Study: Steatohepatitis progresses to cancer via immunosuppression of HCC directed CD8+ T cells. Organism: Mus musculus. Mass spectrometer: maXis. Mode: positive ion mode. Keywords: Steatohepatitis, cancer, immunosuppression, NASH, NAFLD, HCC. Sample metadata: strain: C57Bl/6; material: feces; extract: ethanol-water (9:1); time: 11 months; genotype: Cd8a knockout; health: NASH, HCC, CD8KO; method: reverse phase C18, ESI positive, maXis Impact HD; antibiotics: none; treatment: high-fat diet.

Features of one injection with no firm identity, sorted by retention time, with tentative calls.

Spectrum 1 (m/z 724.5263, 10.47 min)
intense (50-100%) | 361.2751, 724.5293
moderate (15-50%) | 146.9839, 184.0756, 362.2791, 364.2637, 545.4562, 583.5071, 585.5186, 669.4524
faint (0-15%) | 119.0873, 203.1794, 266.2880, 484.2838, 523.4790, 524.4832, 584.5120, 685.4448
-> Tentative composition C41H75NO7P+. Class: Glycerophospholipids. (p = 0.82).
Fragment ions: 119.0873 C9H11+; 146.9839 C4H4O4P+; 203.1794 C15H23+; 361.2751 C23H37O3+; 484.2838 C25H43NO6P+; 524.4832 C36H62NO+; 545.4562 C35H61O4+; 583.5071 C39H67O3+

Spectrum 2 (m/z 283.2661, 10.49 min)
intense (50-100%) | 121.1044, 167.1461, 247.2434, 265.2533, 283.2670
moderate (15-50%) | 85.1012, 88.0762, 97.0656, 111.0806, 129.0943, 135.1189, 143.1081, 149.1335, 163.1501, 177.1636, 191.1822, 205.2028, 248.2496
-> C18H35O2+; most likely C18H34O2 as [M+H]+. No structure assigned. (p = 0.78).
Fragment ions: 85.1012 C6H13+; 97.0656 C6H9O+; 111.0806 C7H11O+; 143.1081 C8H15O2+; 149.1335 C11H17+; 247.2434 C18H31+ (loss of 2 H2O); 265.2533 C18H33O+ (loss of H2O); 283.2670 C18H35O2+ precursor

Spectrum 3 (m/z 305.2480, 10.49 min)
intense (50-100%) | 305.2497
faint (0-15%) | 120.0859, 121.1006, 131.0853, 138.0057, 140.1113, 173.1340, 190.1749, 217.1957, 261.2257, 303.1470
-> Tentative composition C20H33O2+. This scan alone may not settle the call.

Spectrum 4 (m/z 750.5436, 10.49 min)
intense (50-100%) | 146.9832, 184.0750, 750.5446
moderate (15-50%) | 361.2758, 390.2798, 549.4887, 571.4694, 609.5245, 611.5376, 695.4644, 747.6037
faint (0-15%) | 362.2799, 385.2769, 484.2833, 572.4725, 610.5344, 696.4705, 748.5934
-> Tentative composition C43H77NO7P+. This scan alone may not settle the call. (p = 0.74).
Fragment ions: 361.2758 C23H37O3+; 385.2769 C25H37O3+; 484.2833 C25H43NO6P+; 549.4887 C35H65O4+; 610.5344 C37H73NO3P+; 750.5446 C43H77NO7P+ precursor

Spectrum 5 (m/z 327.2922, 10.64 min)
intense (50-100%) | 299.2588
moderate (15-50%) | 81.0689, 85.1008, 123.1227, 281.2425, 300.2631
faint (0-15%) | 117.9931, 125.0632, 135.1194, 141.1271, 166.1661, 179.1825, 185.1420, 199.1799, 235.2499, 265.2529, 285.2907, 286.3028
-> Tentative composition C20H39O3+. This scan alone may not settle the call. (p = 0.81).
Fragment ions: 81.0689 C6H9+; 85.1008 C6H13+; 141.1271 C9H17O+; 265.2529 C18H33O+ (loss of C2H6O2); 299.2588 C18H35O3+ (loss of C2H4)

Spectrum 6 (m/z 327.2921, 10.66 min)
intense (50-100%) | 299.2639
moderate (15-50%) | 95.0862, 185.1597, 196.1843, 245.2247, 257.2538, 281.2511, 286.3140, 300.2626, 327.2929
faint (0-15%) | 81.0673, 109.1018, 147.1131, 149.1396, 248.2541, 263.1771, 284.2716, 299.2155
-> Ion formula C20H39O3+; adduct and structure open. This scan alone may not settle the call. Much of the strong signal is not assigned to this ion.

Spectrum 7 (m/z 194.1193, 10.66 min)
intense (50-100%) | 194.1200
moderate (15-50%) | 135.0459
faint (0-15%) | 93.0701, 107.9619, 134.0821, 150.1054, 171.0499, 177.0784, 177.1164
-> C11H16NO2+; most likely C11H15NO2 as [M+H]+. No structure assigned. This scan alone may not settle the call. (p = 0.84).
Fragment ions: 93.0701 C7H9+; 135.0459 C8H7O2+ (loss of C3H9N); 194.1200 C11H16NO2+ precursor

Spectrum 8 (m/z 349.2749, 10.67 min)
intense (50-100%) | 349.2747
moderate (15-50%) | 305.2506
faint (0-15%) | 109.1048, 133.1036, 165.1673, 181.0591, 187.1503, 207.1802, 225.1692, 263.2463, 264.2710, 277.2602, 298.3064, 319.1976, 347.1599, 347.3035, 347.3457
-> Tentative composition C20H38NaO3+. This ion alone may not settle the call.

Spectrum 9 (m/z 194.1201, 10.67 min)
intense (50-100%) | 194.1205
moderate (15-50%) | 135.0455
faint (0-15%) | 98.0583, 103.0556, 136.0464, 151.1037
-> Neutral losses: C3H9N to 135.0455, C3H9NO2 to 103.0556. Small ions: 103.0556 C8H7+.

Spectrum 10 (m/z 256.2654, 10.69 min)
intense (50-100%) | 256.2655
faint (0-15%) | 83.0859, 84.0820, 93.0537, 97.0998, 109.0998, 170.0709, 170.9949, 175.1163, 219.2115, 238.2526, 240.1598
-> Tentative composition C16H34NO+.

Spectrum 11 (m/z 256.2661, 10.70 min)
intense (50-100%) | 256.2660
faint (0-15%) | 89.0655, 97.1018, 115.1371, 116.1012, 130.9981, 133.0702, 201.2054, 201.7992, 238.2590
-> Tentative composition C16H34NO+. This scan alone may not settle the call.

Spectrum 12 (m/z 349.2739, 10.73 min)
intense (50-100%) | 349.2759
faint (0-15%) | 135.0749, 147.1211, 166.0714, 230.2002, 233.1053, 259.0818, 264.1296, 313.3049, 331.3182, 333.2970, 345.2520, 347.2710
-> Tentative composition C22H37O3+. This scan alone may not settle the call.

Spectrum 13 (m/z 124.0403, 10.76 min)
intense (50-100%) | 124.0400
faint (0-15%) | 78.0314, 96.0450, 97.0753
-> Tentative composition C6H6NO2+.

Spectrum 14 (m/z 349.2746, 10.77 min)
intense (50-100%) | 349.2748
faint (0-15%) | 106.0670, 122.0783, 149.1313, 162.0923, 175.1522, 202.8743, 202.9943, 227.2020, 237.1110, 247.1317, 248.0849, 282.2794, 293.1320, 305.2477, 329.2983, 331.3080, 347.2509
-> Tentative composition C22H37O3+. This scan alone may not settle the call.

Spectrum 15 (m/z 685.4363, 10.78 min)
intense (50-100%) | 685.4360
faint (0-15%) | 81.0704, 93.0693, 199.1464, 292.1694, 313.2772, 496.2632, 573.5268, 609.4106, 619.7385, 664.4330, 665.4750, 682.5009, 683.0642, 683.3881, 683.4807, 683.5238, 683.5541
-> Tentative composition C42H63NaO4P+. This ion alone may not settle the call.

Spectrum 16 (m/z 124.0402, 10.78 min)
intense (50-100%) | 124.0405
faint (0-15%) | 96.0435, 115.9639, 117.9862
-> Tentative composition C6H6NO2+.

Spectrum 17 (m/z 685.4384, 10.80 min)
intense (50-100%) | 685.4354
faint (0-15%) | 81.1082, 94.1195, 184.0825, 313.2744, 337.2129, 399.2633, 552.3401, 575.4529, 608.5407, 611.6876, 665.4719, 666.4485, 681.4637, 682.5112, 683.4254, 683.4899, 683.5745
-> Tentative composition C42H63NaO4P+. This ion alone may not settle the call.

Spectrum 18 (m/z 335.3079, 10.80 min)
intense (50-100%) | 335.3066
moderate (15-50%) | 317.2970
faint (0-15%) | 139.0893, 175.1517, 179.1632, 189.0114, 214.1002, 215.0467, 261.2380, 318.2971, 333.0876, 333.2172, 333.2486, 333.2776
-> Tentative composition C21H39N2O+. This scan alone may not settle the call.

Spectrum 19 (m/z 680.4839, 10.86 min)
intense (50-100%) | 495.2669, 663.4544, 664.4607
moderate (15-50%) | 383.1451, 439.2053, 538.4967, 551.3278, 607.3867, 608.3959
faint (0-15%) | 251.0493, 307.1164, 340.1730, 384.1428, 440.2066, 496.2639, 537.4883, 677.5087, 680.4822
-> [M+NH4]+ of C42H63O4P, probably Tris(2,4-di-tert-butylphenyl)phosphate, CC(C)(C)c1ccc(OP(=O)(Oc2ccc(C(C)(C)C)cc2C(C)(C)C)Oc2ccc(C(C)(C)C)cc2C(C)(C)C)c(C(C)(C)C)c1. (p = 0.79).
Chance of each structure for C42H63O4P [M+NH4]+: Tris(2,4-di-tert-butylphenyl)phosphate, CC(C)(C)c1ccc(OP(=O)(Oc2ccc(C(C)(C)C)cc2C(C)(C)C)Oc2ccc(C(C)(C)C)cc2C(C)(C)C)c(C(C)(C)C)c1 79%; not listed 21%
Fragment ions: 340.1730 C24H22NO+; 383.1451 C22H24O4P+; 439.2053 C26H32O4P+; 495.2669 C30H40O4P+; 496.2639 C29H39NO4P+; 538.4967 C37H64NO+; 551.3278 C34H48O4P+; 663.4544 C42H64O4P+ (loss of NH3); 680.4822 C42H67NO4P+ precursor

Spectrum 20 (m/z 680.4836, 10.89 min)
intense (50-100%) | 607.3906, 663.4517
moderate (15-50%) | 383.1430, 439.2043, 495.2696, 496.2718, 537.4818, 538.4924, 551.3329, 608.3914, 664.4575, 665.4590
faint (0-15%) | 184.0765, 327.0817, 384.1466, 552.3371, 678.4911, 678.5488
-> Tentative composition C42H67NO4P+. (p = 0.58).
Fragment ions: 184.0765 C12H10NO+; 383.1430 C22H24O4P+; 439.2043 C26H32O4P+; 495.2696 C30H40O4P+; 551.3329 C34H48O4P+; 607.3906 C38H56O4P+ (loss of C4H11N); 663.4517 C42H64O4P+ (loss of NH3)

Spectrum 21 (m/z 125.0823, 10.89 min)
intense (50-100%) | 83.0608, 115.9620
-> C5H9N4+; most likely C5H8N4 as [M+H]+. No structure assigned.

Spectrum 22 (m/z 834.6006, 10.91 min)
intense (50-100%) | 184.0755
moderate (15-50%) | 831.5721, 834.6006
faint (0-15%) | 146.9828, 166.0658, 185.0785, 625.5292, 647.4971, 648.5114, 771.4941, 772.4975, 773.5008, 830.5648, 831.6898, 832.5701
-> Probably PC 40:6, C48H84NO8P, as [M+H]+. (p = 0.81).
Fragment ions: 648.5114 C39H71NO4P+; 834.6006 C48H85NO8P+ precursor

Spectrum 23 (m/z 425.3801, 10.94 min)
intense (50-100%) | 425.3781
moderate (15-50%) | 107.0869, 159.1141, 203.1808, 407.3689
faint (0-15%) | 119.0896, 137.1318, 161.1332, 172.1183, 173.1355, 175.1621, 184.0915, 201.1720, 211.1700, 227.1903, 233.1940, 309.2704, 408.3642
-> Tentative composition C30H49O+.

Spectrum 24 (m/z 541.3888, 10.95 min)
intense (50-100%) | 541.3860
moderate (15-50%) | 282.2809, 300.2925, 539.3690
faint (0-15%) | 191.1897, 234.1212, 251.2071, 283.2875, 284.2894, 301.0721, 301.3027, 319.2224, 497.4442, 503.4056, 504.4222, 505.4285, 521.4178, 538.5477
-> Tentative composition C34H53O5+. This scan alone may not settle the call.

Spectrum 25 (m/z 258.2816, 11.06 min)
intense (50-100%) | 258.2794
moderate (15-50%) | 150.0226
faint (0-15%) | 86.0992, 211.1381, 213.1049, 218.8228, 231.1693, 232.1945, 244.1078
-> Ion formula C16H36NO+; adduct and structure open. This scan alone may not settle the call.
